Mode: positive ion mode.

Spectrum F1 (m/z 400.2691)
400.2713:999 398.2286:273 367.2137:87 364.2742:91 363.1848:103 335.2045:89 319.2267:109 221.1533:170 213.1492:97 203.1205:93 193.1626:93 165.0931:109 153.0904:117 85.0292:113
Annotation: Small ions: 85.0292 C4H5O2+. Eluted at 4.3 min.

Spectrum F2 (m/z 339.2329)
339.2324:999[C23H31O2+ (precursor)] 337.2516:108 321.2194:500[C23H29O+ (H2O lost)] 283.1684:236[C19H23O2+ (C4H8 lost)] 271.1667:128 257.1550:469[C17H21O2+ (C6H10 lost)] 231.1404:126 213.1281:94[C15H17O+ (C8H14O lost)] 209.1325:154[C16H17+ (C7H14O2 lost)] 195.1179:130[C15H15+ (C8H16O2 lost)] 181.1014:91[C14H13+ (C9H18O2 lost)] 171.1166:188[C13H15+ (C10H16O2 lost)] 169.0976:115 95.0816:75
Annotation: Tentative composition C23H31O2+. Confidence 0.81. Eluted at 4.3 min.

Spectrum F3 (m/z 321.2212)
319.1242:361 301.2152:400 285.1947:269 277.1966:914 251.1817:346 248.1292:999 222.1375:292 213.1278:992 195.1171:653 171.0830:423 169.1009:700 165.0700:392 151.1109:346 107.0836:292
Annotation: Losses from the precursor: HF to 301.2152. Eluted at 4.3 min.

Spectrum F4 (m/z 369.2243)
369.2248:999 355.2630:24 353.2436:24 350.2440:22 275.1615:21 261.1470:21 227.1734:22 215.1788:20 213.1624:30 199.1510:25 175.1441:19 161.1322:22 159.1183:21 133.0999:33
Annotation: The ion is C18H34NaO6+. This ion alone may not settle the call. Eluted at 4.3 min.

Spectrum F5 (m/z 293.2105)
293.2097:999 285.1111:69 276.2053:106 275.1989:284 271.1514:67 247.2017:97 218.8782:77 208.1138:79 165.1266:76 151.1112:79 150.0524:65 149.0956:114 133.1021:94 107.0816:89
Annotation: Likely formula C18H28O3 ([M+H]+, ion C18H29O3+). Eluted at 4.3 min.

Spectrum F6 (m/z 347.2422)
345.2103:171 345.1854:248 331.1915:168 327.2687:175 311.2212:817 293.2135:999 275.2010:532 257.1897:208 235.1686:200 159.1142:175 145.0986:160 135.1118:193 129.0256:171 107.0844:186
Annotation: Likely formula C18H34O6 ([M+H]+, ion C18H35O6+). Eluted at 4.4 min.

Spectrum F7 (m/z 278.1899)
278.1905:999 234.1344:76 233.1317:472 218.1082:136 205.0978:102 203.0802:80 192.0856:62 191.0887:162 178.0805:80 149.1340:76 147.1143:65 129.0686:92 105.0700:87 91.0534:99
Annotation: The ion is C20H24N+. Eluted at 4.4 min.

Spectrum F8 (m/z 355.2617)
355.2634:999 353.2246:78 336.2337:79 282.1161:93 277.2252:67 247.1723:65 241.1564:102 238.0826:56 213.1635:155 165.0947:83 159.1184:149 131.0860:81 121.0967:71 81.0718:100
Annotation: Tentative composition C24H35O2+. Eluted at 4.4 min.

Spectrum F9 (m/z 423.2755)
423.2774:143[C24H39O6+ (precursor)] 407.2748:120 405.2612:142[C24H37O5+ (H2O lost)] 389.2648:100 387.2515:223[C24H35O4+ (2 H2O lost)] 371.2540:110 370.2455:149 369.2413:999[C24H33O3+ (3 H2O lost)] 369.1935:81 353.2512:72 351.2343:155[C24H31O2+ (H8O4 lost)] 299.2009:122 227.1435:65[C16H19O+ (C8H20O5 lost)] 209.1313:64[C16H17+]
Annotation: Likely formula C24H38O6 ([M+H]+, ion C24H39O6+). Class: Steroids and steroid derivatives. Confidence 0.79. Eluted at 4.4 min.

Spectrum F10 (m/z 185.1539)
185.1536:999[C11H21O2+ (precursor)] 167.1421:708[C11H19O+ (H2O lost)] 167.0834:98 153.0901:169 149.1316:470[C11H17+ (2 H2O lost)] 125.1305:159 125.0965:189[C8H13O+ (C3H8O lost)] 123.1151:96 115.0659:57 109.0980:65 107.0847:136[C8H11+ (C3H10O2 lost)] 97.0658:98[C6H9O+ (C5H12O lost)] 83.0810:83 81.0711:96[C6H9+ (C5H12O2 lost)]
Annotation: Likely formula C11H20O2 ([M+H]+, ion C11H21O2+). Class: Lactones. Confidence 0.90. Eluted at 4.5 min.
Chance of each structure for C11H20O2 [M+H]+: delta-Undecalactone, CCCCCCC1CCCC(=O)O1, p=11%; 5-methyl-6-pentyloxan-2-one, CCCCCC1OC(=O)CCC1C, p=8%; 4-methyl-6-pentyloxan-2-one, CCCCCC1CC(C)CC(=O)O1, p=6%; 6-methyl-5-pentyloxan-2-one, CCCCCC1CCC(=O)OC1C, p=6%; 9-Methyldecano-4-lactone, CC(C)CCCCC1CCC(=O)O1, p=5%; something else, p=64%

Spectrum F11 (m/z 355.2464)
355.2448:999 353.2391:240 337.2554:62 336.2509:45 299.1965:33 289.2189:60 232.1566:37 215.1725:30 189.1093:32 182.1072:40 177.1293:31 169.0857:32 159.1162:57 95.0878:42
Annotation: Tentative composition C18H36NaO5+. This ion alone may not settle the call. Eluted at 4.5 min.

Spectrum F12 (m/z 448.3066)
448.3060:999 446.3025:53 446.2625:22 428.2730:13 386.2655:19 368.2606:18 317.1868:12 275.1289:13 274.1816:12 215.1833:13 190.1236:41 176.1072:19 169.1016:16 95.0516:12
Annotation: Tentative composition C26H42NO5+. Eluted at 4.5 min.

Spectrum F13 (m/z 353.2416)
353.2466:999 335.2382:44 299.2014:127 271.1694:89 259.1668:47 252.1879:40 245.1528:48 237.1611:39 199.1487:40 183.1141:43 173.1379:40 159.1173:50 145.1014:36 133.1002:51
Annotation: Small ions: 159.1173 C12H15+, 145.1014 C11H13+. Eluted at 4.5 min.

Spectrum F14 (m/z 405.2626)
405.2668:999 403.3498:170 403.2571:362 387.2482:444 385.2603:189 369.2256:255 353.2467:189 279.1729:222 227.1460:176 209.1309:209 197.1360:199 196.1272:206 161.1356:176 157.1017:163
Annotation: Tentative composition C24H37O5+. Much of the strong signal is not assigned to this ion. Eluted at 4.6 min.

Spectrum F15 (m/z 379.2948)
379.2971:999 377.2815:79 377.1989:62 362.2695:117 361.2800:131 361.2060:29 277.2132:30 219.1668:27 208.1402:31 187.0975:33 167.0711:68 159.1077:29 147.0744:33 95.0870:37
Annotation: Tentative composition C22H39N2O3+. Eluted at 4.6 min.

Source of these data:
Species: Mus musculus
Acquired on: maXis
Preparation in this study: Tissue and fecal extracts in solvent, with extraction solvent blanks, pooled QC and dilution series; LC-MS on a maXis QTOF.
Sample: treatment: Streptococcus with PIC; material: cecum
Project: CalTech murine model autism study
MassIVE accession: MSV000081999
